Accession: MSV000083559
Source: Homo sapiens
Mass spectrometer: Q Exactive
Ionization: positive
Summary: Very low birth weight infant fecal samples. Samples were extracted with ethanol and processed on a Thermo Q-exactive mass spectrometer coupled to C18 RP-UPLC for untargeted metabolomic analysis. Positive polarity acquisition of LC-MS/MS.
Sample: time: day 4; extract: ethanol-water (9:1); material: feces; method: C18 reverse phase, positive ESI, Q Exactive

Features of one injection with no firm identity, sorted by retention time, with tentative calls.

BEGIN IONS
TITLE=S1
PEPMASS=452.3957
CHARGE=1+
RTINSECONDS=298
57.0705 336 C4H9+
69.0704 31
71.0860 388 C5H11+
73.0652 31
83.0858 30
85.1015 259 C6H13+
89.0599 999
90.0632 42
97.1014 37
99.1170 38
133.0862 590
134.0894 31
151.0968 46 C6H15O4+
177.1125 112
195.1230 37
205.1590 43 C14H21O+
239.1493 295 C10H23O6+
240.1525 33
435.3701 191 C24H51O6+ loss of NH3
436.3719 58
END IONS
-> Tentatively CCCCCCCCCCCCCCOCCOCCOCCOCCOCCO or a related isomer (C24H50O6, [M+NH4]+). Likely class: Organooxygen compounds. (p = 0.55).
Ranked candidates for C24H50O6 [M+NH4]+: CCCCCCCCCCCCCCOCCOCCOCCOCCOCCO: 0.55; not listed: 0.45

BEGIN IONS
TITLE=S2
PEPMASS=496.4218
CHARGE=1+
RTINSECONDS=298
57.0705 296 C4H9+
71.0860 340 C5H11+
73.0652 40
83.0859 30
85.1015 235 C6H13+
89.0600 999
90.0632 39
97.1014 33
99.1170 33
133.0862 566
134.0895 31
177.1125 173
195.1230 31
283.1753 193 C12H27O7+
285.2789 31
479.3954 113 C26H55O7+ loss of NH3
480.3977 37
END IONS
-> Tentatively 3,6,9,12,15,18-Hexaoxadotriacontan-1-ol, CCCCCCCCCCCCCCOCCOCCOCCOCCOCCOCCO or a related isomer (C26H54O7, [M+NH4]+). Likely class: Organooxygen compounds. (p = 0.58).
Ranked candidates for C26H54O7 [M+NH4]+: 3,6,9,12,15,18-Hexaoxadotriacontan-1-ol, CCCCCCCCCCCCCCOCCOCCOCCOCCOCCOCCO: 0.58; not listed: 0.42

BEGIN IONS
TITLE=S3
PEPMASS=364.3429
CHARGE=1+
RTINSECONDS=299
57.0705 415 C4H9+
71.0860 444 C5H11+
85.1015 297 C6H13+
89.0599 999
90.0632 40
99.1171 37
107.0705 68 C4H11O3+
133.0862 250
151.0968 867 C6H15O4+
152.1002 53
347.3164 166 C20H43O4+ loss of NH3
348.3198 42
END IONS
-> Tentatively 2-[2-(2-tetradecoxyethoxy)ethoxy]ethanol, CCCCCCCCCCCCCCOCCOCCOCCO or a related isomer (C20H42O4, [M+NH4]+). Likely class: Organooxygen compounds. (p = 0.58).
Ranked candidates for C20H42O4 [M+NH4]+: 2-[2-(2-tetradecoxyethoxy)ethoxy]ethanol, CCCCCCCCCCCCCCOCCOCCOCCO: 0.58; not listed: 0.42

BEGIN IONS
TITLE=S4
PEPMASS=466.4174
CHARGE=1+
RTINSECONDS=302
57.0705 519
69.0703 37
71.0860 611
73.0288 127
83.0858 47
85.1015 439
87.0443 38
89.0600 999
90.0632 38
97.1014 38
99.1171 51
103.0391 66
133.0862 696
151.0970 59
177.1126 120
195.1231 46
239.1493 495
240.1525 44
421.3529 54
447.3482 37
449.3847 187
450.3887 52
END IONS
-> Small ions: 103.0391 C4H7O3+, 99.1171 C7H15+, 89.0600 C4H9O2+, 85.1015 C6H13+, 73.0288 C3H5O2+, 71.0860 C5H11+, 57.0705 C4H9+. Often a marker: 89.0600 (polyethylene glycol unit); isomers are possible.

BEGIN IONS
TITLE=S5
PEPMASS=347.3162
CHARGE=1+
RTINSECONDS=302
57.0705 478 C4H9+
71.0860 483 C5H11+
85.1015 314 C6H13+
87.0443 134 C4H7O2+
89.0600 999
90.0632 35
99.1170 31
107.0705 64 C4H11O3+
131.0705 120 C6H11O3+
133.0862 160
151.0969 505 C6H15O4+ loss of C14H28
152.1009 31
END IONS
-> Likely 2-[2-(2-tetradecoxyethoxy)ethoxy]ethanol, CCCCCCCCCCCCCCOCCOCCOCCO or a close isomer (C20H42O4, [M+H]+). Likely class: Organooxygen compounds. (p = 0.71).
Ranked candidates for C20H42O4 [M+H]+: 2-[2-(2-tetradecoxyethoxy)ethoxy]ethanol, CCCCCCCCCCCCCCOCCOCCOCCO: 0.71; not listed: 0.29

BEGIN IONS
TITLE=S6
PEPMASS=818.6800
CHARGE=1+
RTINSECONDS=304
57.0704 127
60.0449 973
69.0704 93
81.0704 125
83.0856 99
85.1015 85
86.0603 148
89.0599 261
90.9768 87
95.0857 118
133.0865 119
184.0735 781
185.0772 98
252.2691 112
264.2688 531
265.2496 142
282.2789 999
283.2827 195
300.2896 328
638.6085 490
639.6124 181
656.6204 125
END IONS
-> Small ions: 133.0865 C6H13O3+, 95.0857 C7H11+, 89.0599 C4H9O2+, 86.0603 C4H8NO+, 85.1015 C6H13+, 83.0856 C6H11+, 81.0704 C6H9+, 69.0704 C5H9+, 60.0449 C2H6NO+, 57.0704 C4H9+. Often a marker: 89.0599 (polyethylene glycol unit); isomers are possible.

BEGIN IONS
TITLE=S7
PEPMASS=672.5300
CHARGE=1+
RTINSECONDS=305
55.0548 49 C4H7+
57.0340 46 C3H5O+
57.0704 387 C4H9+
59.0496 355 C3H7O+
69.0703 146 C5H9+
71.0858 348 C5H11+
73.0286 56 C3H5O2+
73.0651 120 C4H9O+
80.9480 68
81.0700 111 C6H9+
85.1015 273 C6H13+
87.0442 410 C4H7O2+
89.0599 999 C4H9O2+
95.0856 128 C7H11+
97.1014 119 C7H13+
103.0756 51 C5H11O2+
109.1012 51 C8H13+
117.0909 140 C6H13O2+
125.0966 50 C8H13O+
133.0861 538 C6H13O3+
138.0553 100
177.1123 155 C8H17O4+
END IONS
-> Tentatively CCCCCCCCCCCCCCOCCOCCOCCOCCOCCOCCOCCOCCOCCOCCO or a related isomer (C34H70O11, [M+NH4]+). Likely class: Organooxygen compounds. (p = 0.57).
Ranked candidates for C34H70O11 [M+NH4]+: CCCCCCCCCCCCCCOCCOCCOCCOCCOCCOCCOCCOCCOCCOCCO: 0.57; not listed: 0.43

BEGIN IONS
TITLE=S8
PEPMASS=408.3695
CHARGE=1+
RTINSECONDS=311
57.0705 542 C4H9+
59.0497 717 C3H7O+
69.0704 73 C5H9+
70.0656 96
71.0859 519 C5H11+
85.1014 355 C6H13+
89.0599 636
97.1013 62 C7H13+
103.0755 999 C5H11O2+
111.1169 51 C8H15+
112.0872 51
133.0861 315
142.9387 227
147.1018 203 C7H15O3+
177.1127 74
184.0737 151
195.1230 146 C8H19O5+
209.1387 461 C9H21O5+ loss of C13H29N
210.1423 59
367.1892 321
368.1931 73
391.3430 135 C22H47O5+ loss of NH3
END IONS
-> Tentatively 1-[2-[2-[2-(2-methoxyethoxy)ethoxy]ethoxy]ethoxy]tridecane, CCCCCCCCCCCCCOCCOCCOCCOCCOC or a related isomer (C22H46O5, [M+NH4]+). Likely class: Organooxygen compounds. (p = 0.70).
Ranked candidates for C22H46O5 [M+NH4]+: 1-[2-[2-[2-(2-methoxyethoxy)ethoxy]ethoxy]ethoxy]tridecane, CCCCCCCCCCCCCOCCOCCOCCOCCOC: 0.70; 2-[2-[2-(2-tetradecoxyethoxy)ethoxy]ethoxy]ethanol, CCCCCCCCCCCCCCOCCOCCOCCOCCO: 0.05; not listed: 0.25

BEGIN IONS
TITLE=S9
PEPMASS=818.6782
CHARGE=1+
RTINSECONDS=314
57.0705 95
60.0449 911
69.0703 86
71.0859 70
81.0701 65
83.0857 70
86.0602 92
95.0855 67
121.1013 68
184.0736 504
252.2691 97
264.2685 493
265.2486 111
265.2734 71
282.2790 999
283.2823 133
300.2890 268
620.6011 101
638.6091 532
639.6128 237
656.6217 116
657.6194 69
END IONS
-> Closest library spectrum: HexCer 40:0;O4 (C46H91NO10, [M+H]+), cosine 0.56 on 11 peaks; too weak to name it. Small ions: 121.1013 C9H13+, 95.0855 C7H11+, 86.0602 C4H8NO+, 83.0857 C6H11+, 81.0701 C6H9+, 71.0859 C5H11+, 69.0703 C5H9+, 60.0449 C2H6NO+, 57.0705 C4H9+.

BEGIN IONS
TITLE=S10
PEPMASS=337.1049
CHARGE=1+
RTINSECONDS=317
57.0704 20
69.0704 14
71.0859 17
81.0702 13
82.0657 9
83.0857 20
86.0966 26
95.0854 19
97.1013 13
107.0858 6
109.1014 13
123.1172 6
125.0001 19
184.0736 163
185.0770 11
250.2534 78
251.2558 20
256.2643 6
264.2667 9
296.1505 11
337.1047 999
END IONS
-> Small ions: 109.1014 C8H13+, 97.1013 C7H13+, 95.0854 C7H11+, 86.0966 C5H12N+, 83.0857 C6H11+, 82.0657 C5H8N+, 81.0702 C6H9+, 71.0859 C5H11+, 69.0704 C5H9+, 57.0704 C4H9+.

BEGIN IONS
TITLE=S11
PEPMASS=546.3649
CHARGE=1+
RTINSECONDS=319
57.0341 49 C3H5O+
57.0704 135 C4H9+
59.0497 496 C3H7O+
69.0704 37
71.0496 64 C4H7O+
71.0860 127 C5H11+
81.0703 40
83.0858 48 C6H11+
85.1013 83 C6H13+
87.0443 999 C4H7O2+
88.0478 51
89.0599 281 C4H9O2+
95.0858 52 C7H11+
117.0910 101 C6H13O2+
133.0862 162 C6H13O3+
151.0757 53 C9H11O2+
175.1334 38
177.1129 41 C8H17O4+
251.0553 88 C12H11O6+
252.0593 81
269.0656 42 C12H13O7+
309.2782 43 C20H37O2+
END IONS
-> Best ion formula, uncertain: C28H52NO9+. (p = 0.81)

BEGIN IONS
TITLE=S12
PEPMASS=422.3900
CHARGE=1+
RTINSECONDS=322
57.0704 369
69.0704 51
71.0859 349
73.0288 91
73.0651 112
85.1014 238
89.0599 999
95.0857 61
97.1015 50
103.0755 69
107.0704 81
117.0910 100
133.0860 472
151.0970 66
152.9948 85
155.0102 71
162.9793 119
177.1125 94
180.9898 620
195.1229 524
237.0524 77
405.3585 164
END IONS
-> Small ions: 107.0704 C4H11O3+, 97.1015 C7H13+, 95.0857 C7H11+, 89.0599 C4H9O2+, 85.1014 C6H13+, 73.0288 C3H5O2+, 71.0859 C5H11+, 69.0704 C5H9+, 57.0704 C4H9+. Often a marker: 89.0599 (polyethylene glycol unit); isomers are possible.

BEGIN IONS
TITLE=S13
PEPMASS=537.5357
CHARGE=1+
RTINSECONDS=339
143.1069 82 C8H15O2+
281.2950 303 C18H37N2+
282.2784 999 C18H36NO+
283.2823 184
299.3055 240 C18H39N2O+
300.3091 35
537.5369 50 precursor
END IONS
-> Tentatively N-[2-(hexadecanoylamino)ethyl]hexadecanamide, CCCCCCCCCCCCCCCC(=O)NCCNC(=O)CCCCCCCCCCCCCCC or a related isomer (C34H68N2O2, [M+H]+). Likely class: Fatty Acyls. (p = 0.68).
Ranked candidates for C34H68N2O2 [M+H]+: N-[2-(hexadecanoylamino)ethyl]hexadecanamide, CCCCCCCCCCCCCCCC(=O)NCCNC(=O)CCCCCCCCCCCCCCC: 0.68; not listed: 0.32

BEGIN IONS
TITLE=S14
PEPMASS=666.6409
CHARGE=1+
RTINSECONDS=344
55.0548 52 C4H7+
57.0704 88 C4H9+
60.0449 999 C2H6NO+
67.0547 74 C5H7+
69.0703 109 C5H9+
71.0859 80 C5H11+
81.0701 106 C6H9+
83.0858 123 C6H11+
95.0857 129 C7H11+
97.1013 94 C7H13+
109.1013 75 C8H13+
252.2686 65 C17H34N+
264.2685 480 C18H34N+
265.2520 86 C18H33O+
265.2733 62
282.2789 524 C18H36NO+
283.2827 84
300.2894 360 C18H38NO2+
301.2922 63
318.3002 125 C18H40NO3+
648.6294 291 C42H82NO3+ loss of H2O
649.6326 151
END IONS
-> A weak lead: Cer 42:1;O3, C42H83NO4, [M+H]+. (p = 0.53)

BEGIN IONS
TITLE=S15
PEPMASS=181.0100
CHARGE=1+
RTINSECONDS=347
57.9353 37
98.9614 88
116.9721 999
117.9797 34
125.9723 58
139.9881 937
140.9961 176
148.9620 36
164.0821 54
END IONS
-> Reads as inorganic or metal-containing ion. A better scan would help confirm this. (p = 0.75)
